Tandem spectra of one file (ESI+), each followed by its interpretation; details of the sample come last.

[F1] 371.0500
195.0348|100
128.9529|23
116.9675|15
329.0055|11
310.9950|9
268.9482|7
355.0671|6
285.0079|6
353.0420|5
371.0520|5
Reads as metal adduct ion. This scan alone may not settle the call. Estimated probability 0.70. Retention time: 0.2 min.

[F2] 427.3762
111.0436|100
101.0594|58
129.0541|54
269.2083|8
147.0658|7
Ion C26H51O4+, likely [M+H]+ of C26H50O4; structure open. Estimated probability 0.99. Retention time: 0.4 min.
Chance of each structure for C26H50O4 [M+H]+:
bis(8-methylnonyl) hexanedioate, CC(C)CCCCCCCOC(=O)CCCCC(=O)OCCCCCCCC(C)C: 21%
didecyl hexanedioate, CCCCCCCCCCOC(=O)CCCCC(=O)OCCCCCCCCCC: 8%
bis(5-methyl-2-propan-2-ylhexyl) hexanedioate, CC(C)CCC(COC(=O)CCCCC(=O)OCC(CCC(C)C)C(C)C)C(C)C: 3%
none of these: 68%

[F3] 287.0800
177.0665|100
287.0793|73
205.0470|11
Ranked ion formulas (unconfirmed): C9H21O6P2+ (64% of fragment height). Retention time: 0.5 min.

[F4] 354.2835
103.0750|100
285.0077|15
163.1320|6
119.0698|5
Main product ions: 163.1320 C8H19O3+, 119.0698 C5H11O3+, 103.0750 C5H11O2+. Best ion formula, uncertain: C17H40NO6+. Estimated probability 0.68. Retention time: 0.9 min.
Chance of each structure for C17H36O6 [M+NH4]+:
CCCCOCCOCCOCOCCOCCOCCCC: 50%
none of these: 50%

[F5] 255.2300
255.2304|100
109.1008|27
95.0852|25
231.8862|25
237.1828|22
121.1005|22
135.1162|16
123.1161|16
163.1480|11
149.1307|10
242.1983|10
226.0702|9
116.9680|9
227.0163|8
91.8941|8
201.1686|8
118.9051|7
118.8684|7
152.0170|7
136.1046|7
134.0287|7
Main product ions: 109.1008 C8H13+, 95.0852 C7H11+. Best ion formula, uncertain: C16H31O2+. Retention time: 1.0 min.

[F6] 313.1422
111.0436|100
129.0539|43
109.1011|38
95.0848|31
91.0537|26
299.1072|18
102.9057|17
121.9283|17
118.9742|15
Fragments: 129.0539 C6H9O3+, 111.0436 C6H7O2+, 109.1011 C8H13+, 95.0848 C7H11+. Best ion formula, uncertain: C19H21O4+. Estimated probability 0.69. Retention time: 1.0 min.
Chance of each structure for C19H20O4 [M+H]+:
Benzyl butyl phthalate, CCCCOC(=O)c1ccccc1C(=O)OCc1ccccc1: 16%
none of these: 84%

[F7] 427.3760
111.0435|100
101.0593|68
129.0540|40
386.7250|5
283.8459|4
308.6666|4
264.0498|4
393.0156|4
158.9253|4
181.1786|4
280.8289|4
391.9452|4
Fragments: 111.0435 C6H7O2+, 101.0593 C5H9O2+. Ion C26H51O4+, likely [M+H]+ of C26H50O4; structure open. Estimated probability 0.98. Retention time: 1.5 min.
Chance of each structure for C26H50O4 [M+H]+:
bis(8-methylnonyl) hexanedioate, CC(C)CCCCCCCOC(=O)CCCCC(=O)OCCCCCCCC(C)C: 21%
didecyl hexanedioate, CCCCCCCCCCOC(=O)CCCCC(=O)OCCCCCCCCCC: 8%
bis(5-methyl-2-propan-2-ylhexyl) hexanedioate, CC(C)CCC(COC(=O)CCCCC(=O)OCC(CCC(C)C)C(C)C)C(C)C: 3%
none of these: 68%

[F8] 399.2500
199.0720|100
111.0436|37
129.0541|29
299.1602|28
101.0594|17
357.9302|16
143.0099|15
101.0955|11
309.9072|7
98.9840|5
Main product ions: 299.1602 C12H28O6P+, 199.0720 C6H16O5P+, 143.0099 C2H8O5P+, 129.0541 C6H9O3+, 111.0436 C6H7O2+, 101.0594 C5H9O2+. Likely Tri(butoxyethyl)phosphate, CCCCOCCOP(=O)(OCCOCCCC)OCCOCCCC or a close isomer (C18H39O7P, [M+H]+). Estimated probability 0.86. Retention time: 1.8 min.
Chance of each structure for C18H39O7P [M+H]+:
Tri(butoxyethyl)phosphate, CCCCOCCOP(=O)(OCCOCCCC)OCCOCCCC: 43%
none of these: 57%

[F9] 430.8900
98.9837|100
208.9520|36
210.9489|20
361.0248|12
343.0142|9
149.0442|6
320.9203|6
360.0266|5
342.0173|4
Reads as inorganic or metal-containing ion. Estimated probability 0.80. Retention time: 1.9 min.

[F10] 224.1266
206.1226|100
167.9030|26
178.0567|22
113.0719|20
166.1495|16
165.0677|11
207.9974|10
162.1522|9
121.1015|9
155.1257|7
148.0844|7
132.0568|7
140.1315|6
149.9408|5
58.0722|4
Best ion formula, uncertain: C12H18NO3+. Some main peaks are unassigned, so the spectrum may be mixed. Retention time: 2.1 min.

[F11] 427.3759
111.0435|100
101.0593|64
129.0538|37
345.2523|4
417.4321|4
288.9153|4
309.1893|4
Main product ions: 111.0435 C6H7O2+, 101.0593 C5H9O2+. Ion C26H51O4+, likely [M+H]+ of C26H50O4; structure open. Estimated probability 0.98. Retention time: 2.6 min.
Chance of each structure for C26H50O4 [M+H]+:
bis(8-methylnonyl) hexanedioate, CC(C)CCCCCCCOC(=O)CCCCC(=O)OCCCCCCCC(C)C: 21%
didecyl hexanedioate, CCCCCCCCCCOC(=O)CCCCC(=O)OCCCCCCCCCC: 8%
bis(5-methyl-2-propan-2-ylhexyl) hexanedioate, CC(C)CCC(COC(=O)CCCCC(=O)OCC(CCC(C)C)C(C)C)C(C)C: 3%
none of these: 68%

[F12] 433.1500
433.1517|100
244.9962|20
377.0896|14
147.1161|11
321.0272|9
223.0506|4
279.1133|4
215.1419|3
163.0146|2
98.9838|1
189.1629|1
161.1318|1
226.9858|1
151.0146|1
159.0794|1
Precursor loses C4H8 to 377.0896. Low-mass fragments fit 161.1318 C12H17+, 147.1161 C11H15+. Retention time: 2.9 min.

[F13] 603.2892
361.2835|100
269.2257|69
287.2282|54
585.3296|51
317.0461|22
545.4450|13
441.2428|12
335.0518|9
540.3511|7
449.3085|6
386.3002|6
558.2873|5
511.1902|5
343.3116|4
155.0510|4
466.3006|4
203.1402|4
Fragment formulas: 449.3085 C23H45O8+, 361.2835 C20H42O3P+, 335.0518 C12H16O9P+, 269.2257 C20H29+. Tentatively the lipid LPI 20:4 (C29H49O12P, [M+H-H2O]+). Estimated probability 0.56. Retention time: 2.9 min.

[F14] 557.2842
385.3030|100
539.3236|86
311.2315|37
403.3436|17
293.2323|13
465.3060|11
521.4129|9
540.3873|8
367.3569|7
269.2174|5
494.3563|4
Best ion formula, uncertain: C28H46O9P+. This scan alone may not settle the call. Retention time: 3.0 min.

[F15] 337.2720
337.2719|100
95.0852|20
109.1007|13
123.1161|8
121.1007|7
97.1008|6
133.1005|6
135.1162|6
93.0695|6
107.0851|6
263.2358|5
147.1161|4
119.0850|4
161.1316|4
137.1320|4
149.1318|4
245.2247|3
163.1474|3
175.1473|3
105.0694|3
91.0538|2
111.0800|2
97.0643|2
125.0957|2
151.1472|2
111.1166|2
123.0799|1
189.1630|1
Fragment formulas: 109.1007 C8H13+, 95.0852 C7H11+. Probably MG 18:2, C21H38O4, as [M+H-H2O]+. Estimated probability 0.72. Retention time: 3.0 min.

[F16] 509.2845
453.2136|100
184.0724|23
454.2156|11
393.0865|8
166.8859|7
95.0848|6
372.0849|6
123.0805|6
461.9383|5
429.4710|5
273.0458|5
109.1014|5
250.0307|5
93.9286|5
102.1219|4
Low-mass fragments fit 123.0805 C8H11O+, 95.0848 C7H11+. Retention time: 3.1 min.

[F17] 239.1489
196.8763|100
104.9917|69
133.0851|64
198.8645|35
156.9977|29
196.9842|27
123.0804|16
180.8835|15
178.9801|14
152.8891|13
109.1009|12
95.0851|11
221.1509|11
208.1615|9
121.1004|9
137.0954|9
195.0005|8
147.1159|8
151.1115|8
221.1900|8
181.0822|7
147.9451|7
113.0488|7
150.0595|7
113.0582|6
Low-mass fragments fit 147.1159 C11H15+. Retention time: 3.4 min.

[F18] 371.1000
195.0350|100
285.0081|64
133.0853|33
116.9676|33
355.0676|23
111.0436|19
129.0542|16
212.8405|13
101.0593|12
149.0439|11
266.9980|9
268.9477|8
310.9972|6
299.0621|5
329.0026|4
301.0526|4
Reads as siloxane background ion. This scan alone may not settle the call. Estimated probability 0.93. Retention time: 3.7 min.

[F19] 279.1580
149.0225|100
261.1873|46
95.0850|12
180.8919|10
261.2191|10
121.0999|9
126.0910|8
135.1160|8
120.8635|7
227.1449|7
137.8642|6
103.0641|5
Fragments: 149.0225 C8H5O3+, 135.1160 C10H15+, 121.0999 C9H13+, 95.0850 C7H11+. Ion C16H23O4+, likely [M+H]+ of C16H22O4; structure open. Class: Benzene and substituted derivatives. Estimated probability 0.86. Retention time: 3.7 min.
Chance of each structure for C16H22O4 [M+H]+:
Dibutyl phthalate, CCCCOC(=O)c1ccccc1C(=O)OCCCC: 13%
Octyl hydrogen phthalate, CCCCCCCCOC(=O)c1ccccc1C(=O)O: 3%
Diisobutyl phthalate, CC(C)COC(=O)c1ccccc1C(=O)OCC(C)C: 3%
none of these: 81%

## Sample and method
Source: Mus musculus
Instrument: LTQ Orbitrap Velos
Study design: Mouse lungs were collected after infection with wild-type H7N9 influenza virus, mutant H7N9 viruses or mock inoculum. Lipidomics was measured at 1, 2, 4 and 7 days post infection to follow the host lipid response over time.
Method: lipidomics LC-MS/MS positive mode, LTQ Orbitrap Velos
Time: 4 days
Material: lung
Project: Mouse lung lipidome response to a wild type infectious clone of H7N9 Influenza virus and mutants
